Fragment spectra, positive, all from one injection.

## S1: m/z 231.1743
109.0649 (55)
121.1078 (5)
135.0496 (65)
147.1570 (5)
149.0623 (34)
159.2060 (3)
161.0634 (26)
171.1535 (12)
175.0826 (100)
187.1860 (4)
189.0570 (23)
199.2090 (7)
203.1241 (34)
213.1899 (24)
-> Composition C16H23O+; not identified further. A better scan would help confirm this. Much of the strong signal is not assigned to this ion. It comes off at 10.3 min.

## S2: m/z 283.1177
95.0854 (4) (C7H11+)
102.0911 (5)
109.1010 (13) (C8H13+)
119.0488 (100) (C8H7O+)
121.1008 (4) (C9H13+)
123.1165 (9) (C9H15+)
137.0593 (4) (C8H9O2+)
137.0957 (8) (C9H13O+)
155.1069 (4) (C9H15O2+)
199.1071 (6)
219.1734 (7)
223.1682 (4)
239.1747 (9)
247.1685 (11)
-> Likely formula C14H18O6 ([M+H]+, ion C14H19O6+). It comes off at 6.4 min.

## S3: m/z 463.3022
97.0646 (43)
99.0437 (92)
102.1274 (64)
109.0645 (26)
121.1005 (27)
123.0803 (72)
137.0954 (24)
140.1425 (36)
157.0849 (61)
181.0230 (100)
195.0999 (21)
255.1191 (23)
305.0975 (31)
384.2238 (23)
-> Low-mass fragments fit 140.1425 C9H18N+, 102.1274 C6H16N+. It comes off at 6.5 min.

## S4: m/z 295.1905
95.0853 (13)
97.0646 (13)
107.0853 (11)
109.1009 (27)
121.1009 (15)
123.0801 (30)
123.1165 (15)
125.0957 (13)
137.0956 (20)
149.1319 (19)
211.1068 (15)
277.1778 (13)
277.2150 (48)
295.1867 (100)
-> Losses from the precursor: C6H10O4 to 149.1319. Low-mass fragments fit 149.1319 C11H17+, 123.1165 C9H15+, 121.1009 C9H13+, 109.1009 C8H13+, 107.0853 C8H11+, 95.0853 C7H11+. It comes off at 7.3 min.

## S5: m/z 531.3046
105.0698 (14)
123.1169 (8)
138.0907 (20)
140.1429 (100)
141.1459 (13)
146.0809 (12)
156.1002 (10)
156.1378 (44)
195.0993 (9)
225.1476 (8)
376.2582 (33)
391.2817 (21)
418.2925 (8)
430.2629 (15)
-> Low-mass fragments fit 146.0809 C6H12NO3+, 140.1429 C9H18N+, 123.1169 C9H15+, 105.0698 C8H9+. It comes off at 9.8 min.

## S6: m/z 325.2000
95.0854 (13) (C7H11+)
97.0647 (12) (C6H9O+)
109.1010 (14) (C8H13+)
113.0594 (14) (C6H9O2+)
121.1008 (13) (C9H13+)
123.0802 (26) (C8H11O+)
123.1168 (11) (C9H15+)
137.0958 (20) (C9H13O+)
221.1510 (13)
247.1295 (16)
249.1451 (17)
282.1246 (13)
293.1712 (55)
325.1974 (100) (C18H29O5+ precursor)
-> Tentative composition C18H29O5+. It comes off at 7.2 min.

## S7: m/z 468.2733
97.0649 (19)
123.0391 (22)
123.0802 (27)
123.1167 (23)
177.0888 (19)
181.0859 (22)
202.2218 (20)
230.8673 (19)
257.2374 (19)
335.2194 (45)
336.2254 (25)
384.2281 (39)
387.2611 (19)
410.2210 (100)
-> Low-mass fragments fit 123.1167 C9H15+. It comes off at 9.8 min.

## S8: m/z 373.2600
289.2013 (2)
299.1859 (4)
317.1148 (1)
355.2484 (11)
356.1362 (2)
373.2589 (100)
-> Formula candidates: C20H37O6+, score 0.64. If right, neutral C20H36O6, [M+H]+. Assuming C20H37O6+: main product ions: 355.2484 C20H35O5+, 299.1859 C16H27O5+, 289.2013 C15H29O5+. Losses from the precursor: H2O to 355.2484. It comes off at 9.7 min.

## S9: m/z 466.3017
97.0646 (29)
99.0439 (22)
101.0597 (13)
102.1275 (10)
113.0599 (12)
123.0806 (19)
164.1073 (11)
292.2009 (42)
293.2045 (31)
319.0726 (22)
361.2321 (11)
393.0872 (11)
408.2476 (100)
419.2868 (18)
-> Low-mass fragments fit 102.1275 C6H16N+. It comes off at 6.5 min.

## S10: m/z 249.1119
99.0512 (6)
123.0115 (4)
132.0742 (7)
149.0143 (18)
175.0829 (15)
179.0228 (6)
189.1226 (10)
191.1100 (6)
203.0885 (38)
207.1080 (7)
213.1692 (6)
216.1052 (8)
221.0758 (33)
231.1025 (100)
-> Tentative composition C14H17O4+. It comes off at 7.0 min.

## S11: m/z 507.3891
102.0911 (11) (C5H12NO+)
102.1274 (27) (C6H16N+)
130.1586 (74) (C8H20N+)
131.1620 (39)
132.1015 (15) (C6H14NO2+)
132.1378 (89) (C7H18NO+)
173.9502 (39)
240.9345 (24)
343.0129 (14)
351.9548 (9)
376.2584 (100) (C21H34N3O3+)
424.9808 (9)
475.3491 (11)
488.9479 (35)
-> Tentative composition C28H51N4O4+. A better scan would help confirm this. It comes off at 8.4 min.

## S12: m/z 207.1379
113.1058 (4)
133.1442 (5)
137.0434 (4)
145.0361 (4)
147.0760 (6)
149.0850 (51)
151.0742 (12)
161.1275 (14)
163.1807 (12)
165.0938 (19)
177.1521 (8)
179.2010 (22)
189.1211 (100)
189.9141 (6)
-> Tentative composition C13H19O2+. A better scan would help confirm this. Much of the strong signal is not assigned to this ion. It comes off at 6.2 min.

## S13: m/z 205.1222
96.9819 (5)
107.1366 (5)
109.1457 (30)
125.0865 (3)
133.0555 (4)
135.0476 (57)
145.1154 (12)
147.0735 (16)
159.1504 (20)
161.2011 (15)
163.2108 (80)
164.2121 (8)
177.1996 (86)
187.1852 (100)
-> Composition C13H17O2+; not identified further. A better scan would help confirm this. Much of the strong signal is not assigned to this ion. It comes off at 10.2 min.

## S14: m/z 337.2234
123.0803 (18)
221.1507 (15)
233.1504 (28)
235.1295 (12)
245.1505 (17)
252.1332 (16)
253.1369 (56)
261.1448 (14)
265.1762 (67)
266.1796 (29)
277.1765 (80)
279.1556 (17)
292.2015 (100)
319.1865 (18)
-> Formula candidates: C17H29N4O3+, score 0.09. Losses from the precursor: CH3NO to 292.2015. It comes off at 6.1 min.

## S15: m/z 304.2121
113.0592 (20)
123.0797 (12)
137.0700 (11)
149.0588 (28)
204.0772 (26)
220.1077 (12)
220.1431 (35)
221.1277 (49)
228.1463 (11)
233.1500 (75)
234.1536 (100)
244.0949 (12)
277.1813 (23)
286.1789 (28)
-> Not annotated. It comes off at 6.2 min.

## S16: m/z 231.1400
107.0490 (6) (C7H7O+)
109.0648 (14) (C7H9O+)
135.0803 (22) (C9H11O+ (C6H8O lost))
147.0803 (7) (C10H11O+ (C5H8O lost))
149.0595 (17) (C9H9O2+ (C6H10 lost))
161.0959 (10) (C11H13O+ (C4H6O lost))
175.0752 (11) (C11H11O2+ (C4H8 lost))
175.1115 (14) (C12H15O+ (C3H4O lost))
189.0907 (6) (C12H13O2+ (C3H6 lost))
189.1271 (11) (C13H17O+ (C2H2O lost))
203.0698 (17)
203.1064 (11) (C13H15O2+ (C2H4 lost))
203.1427 (15) (C14H19O+ (CO lost))
231.1373 (100) (C15H19O2+ precursor)
-> Likely formula C15H18O2 ([M+H]+, ion C15H19O2+). It comes off at 7.6 min.

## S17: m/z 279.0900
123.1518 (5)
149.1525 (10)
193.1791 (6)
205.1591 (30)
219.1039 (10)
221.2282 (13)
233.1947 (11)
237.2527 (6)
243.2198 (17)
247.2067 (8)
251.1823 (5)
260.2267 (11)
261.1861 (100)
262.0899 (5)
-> Tentative composition C18H16OP+. A better scan would help confirm this. It comes off at 7.3 min.

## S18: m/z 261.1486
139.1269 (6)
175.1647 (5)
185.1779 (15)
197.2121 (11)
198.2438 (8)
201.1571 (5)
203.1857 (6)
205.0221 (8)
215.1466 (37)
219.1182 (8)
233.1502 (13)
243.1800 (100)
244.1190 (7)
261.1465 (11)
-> Composition C16H21O3+; not identified further. A better scan would help confirm this. Much of the strong signal is not assigned to this ion. It comes off at 10.5 min.

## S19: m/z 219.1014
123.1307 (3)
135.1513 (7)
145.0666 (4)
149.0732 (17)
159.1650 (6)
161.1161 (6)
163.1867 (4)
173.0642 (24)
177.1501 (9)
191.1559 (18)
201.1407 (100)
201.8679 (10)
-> Composition C13H15O3+; not identified further. A better scan would help confirm this. Much of the strong signal is not assigned to this ion. It comes off at 6.8 min.

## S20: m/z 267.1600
109.0646 (4) (C7H9O+)
121.1008 (6) (C9H13+)
123.0801 (11) (C8H11O+)
125.0958 (4) (C8H13O+)
139.0749 (4) (C8H11O2+)
163.1112 (3) (C11H15O+)
169.0853 (27) (C9H13O3+ (C6H10O lost))
203.1422 (4) (C14H19O+ (CH2O2 + H2O lost))
209.1165 (3) (C12H17O3+ (C3H6O lost))
221.1526 (9) (C14H21O2+ (CH2O2 lost))
231.1374 (3) (C15H19O2+ (2 H2O lost))
249.1476 (6) (C15H21O3+ (H2O lost))
249.1837 (6)
267.1578 (100) (C15H23O4+ precursor)
-> Likely formula C15H22O4 ([M+H]+, ion C15H23O4+). It comes off at 6.0 min.

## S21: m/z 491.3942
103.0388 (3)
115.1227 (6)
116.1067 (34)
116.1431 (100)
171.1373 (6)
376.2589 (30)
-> Formula candidates: C28H51N4O3+, score 0.40. Low-mass fragments fit 116.1431 C7H18N+, 115.1227 C6H15N2+. It comes off at 8.9 min.

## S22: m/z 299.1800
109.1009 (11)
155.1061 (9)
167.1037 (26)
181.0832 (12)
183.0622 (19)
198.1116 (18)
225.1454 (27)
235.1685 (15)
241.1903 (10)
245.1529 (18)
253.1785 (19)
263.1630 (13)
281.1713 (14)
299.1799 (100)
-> Losses from the precursor: H2O to 281.1713. Low-mass fragments fit 109.1009 C8H13+. It comes off at 6.1 min.

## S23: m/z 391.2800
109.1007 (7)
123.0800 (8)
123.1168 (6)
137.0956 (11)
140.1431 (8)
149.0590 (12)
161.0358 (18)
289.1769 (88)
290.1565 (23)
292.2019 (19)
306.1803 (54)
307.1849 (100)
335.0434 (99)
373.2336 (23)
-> Tentative composition C24H39O4+. A better scan would help confirm this. It comes off at 10.6 min.

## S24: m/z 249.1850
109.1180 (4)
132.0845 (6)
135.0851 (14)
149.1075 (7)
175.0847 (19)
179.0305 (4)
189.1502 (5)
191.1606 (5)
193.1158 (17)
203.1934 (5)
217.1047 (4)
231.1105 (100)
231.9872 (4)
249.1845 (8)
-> Tentative composition C16H25O2+. A better scan would help confirm this. Much of the strong signal is not assigned to this ion. It comes off at 9.7 min.

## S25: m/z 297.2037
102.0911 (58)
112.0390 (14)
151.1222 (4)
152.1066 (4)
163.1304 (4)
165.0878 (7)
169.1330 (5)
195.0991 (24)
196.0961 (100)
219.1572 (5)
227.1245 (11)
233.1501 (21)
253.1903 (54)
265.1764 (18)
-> Losses from the precursor: CH4O to 265.1764. It comes off at 6.3 min.

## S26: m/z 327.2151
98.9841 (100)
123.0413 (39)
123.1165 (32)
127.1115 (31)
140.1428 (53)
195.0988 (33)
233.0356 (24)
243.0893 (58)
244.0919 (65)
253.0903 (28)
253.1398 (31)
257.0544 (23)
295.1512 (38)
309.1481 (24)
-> Low-mass fragments fit 140.1428 C9H18N+, 123.1165 C9H15+. It comes off at 6.5 min.

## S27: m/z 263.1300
113.0596 (8) (C6H9O2+)
121.0282 (5) (C7H5O2+)
132.1380 (7)
149.0594 (100) (C9H9O2+)
175.1114 (4)
177.0906 (6) (C11H13O2+ (C4H6O2 lost))
189.0906 (24) (C12H13O2+ (C3H6O2 lost))
189.1271 (8) (C13H17O+ (C2H2O3 lost))
201.1269 (9) (C14H17O+ (CH2O3 lost))
217.1218 (9) (C14H17O2+ (CH2O2 lost))
235.1323 (11) (C14H19O3+ (CO lost))
245.1167 (6) (C15H17O3+ (H2O lost))
245.1531 (7)
263.1275 (27) (C15H19O4+ precursor)
-> Likely formula C15H18O4 ([M+H]+, ion C15H19O4+). It comes off at 7.2 min.

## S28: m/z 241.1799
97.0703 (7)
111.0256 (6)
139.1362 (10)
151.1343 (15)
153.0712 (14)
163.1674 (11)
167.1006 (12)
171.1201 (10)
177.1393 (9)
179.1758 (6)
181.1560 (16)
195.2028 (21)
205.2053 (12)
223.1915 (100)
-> Composition C14H25O3+; not identified further. A better scan would help confirm this. Much of the strong signal is not assigned to this ion. It comes off at 9.5 min.

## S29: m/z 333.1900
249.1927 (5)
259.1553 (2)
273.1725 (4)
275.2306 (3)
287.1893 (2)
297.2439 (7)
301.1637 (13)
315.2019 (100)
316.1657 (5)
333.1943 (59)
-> Composition C17H25N4O3+; not identified further. A better scan would help confirm this. Much of the strong signal is not assigned to this ion. It comes off at 6.7 min.

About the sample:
Sample origin: Homo sapiens
Acquired on: LTQ Orbitrap Velos
Study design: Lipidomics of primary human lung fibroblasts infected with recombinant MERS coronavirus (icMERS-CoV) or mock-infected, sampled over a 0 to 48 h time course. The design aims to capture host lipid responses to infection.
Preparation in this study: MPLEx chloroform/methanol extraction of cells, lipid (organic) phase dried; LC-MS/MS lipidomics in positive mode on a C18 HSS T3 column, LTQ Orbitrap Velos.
Treatment: mock infection (control)
Method: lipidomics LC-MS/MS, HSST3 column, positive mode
Material: primary lung fibroblasts
Time: 12 h
Data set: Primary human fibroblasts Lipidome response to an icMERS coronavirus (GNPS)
